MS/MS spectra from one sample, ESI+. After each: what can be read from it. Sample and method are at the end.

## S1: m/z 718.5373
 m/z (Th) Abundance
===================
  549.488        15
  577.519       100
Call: Composition C39H77NO8P+; not identified further. Class: Glycerophospholipids. This scan alone may not settle the call. Estimated probability 0.98.
Peak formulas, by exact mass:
  549.488 C35H65O4+
  577.519 C37H69O4+

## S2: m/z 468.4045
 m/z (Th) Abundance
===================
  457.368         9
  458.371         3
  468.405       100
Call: Composition C28H54NO4+; not identified further. This scan alone may not settle the call.

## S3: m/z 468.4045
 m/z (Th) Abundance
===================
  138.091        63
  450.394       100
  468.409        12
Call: Composition C28H54NO4+; not identified further. Estimated probability 0.95.
Peak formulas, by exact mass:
  138.091 C8H12NO+
  450.394 C28H52NO3+ loss of H2O
  468.409 C28H54NO4+ precursor

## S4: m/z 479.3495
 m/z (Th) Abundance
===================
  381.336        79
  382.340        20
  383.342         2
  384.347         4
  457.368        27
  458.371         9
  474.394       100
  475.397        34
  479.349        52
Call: Composition C30H48NaO3+; not identified further. This ion alone may not settle the call. Some main peaks are unassigned, so the spectrum may be mixed.

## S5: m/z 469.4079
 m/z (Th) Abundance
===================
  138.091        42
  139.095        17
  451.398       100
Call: Composition C28H54NO4+; not identified further. What was isolated is the M+1 isotope of that ion.

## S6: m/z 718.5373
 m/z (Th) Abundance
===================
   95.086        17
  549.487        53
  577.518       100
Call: Composition C39H77NO8P+; not identified further. Class: Glycerophospholipids. Estimated probability 0.96.
Peak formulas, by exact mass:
  95.086 C7H11+
  549.487 C35H65O4+
  577.518 C37H69O4+

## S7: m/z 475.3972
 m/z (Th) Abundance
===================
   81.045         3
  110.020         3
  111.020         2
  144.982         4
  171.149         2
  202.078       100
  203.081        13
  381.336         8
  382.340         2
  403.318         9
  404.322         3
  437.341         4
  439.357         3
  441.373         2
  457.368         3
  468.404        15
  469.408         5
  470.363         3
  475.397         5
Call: Composition C30H52NO3+; not identified further. What was isolated is the M+1 isotope of that ion.

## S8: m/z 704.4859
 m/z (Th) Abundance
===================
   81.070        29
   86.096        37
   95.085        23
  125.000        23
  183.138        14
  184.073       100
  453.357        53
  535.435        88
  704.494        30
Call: Best ion formula, uncertain: C35H72NNaO9P+. This ion alone may not settle the call. Estimated probability 0.61.
Peak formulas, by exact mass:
  81.070 C6H9+
  86.096 C5H12N+
  95.085 C7H11+
  183.138 C11H19O2+
  453.357 C27H49O5+
  535.435 C33H59O5+
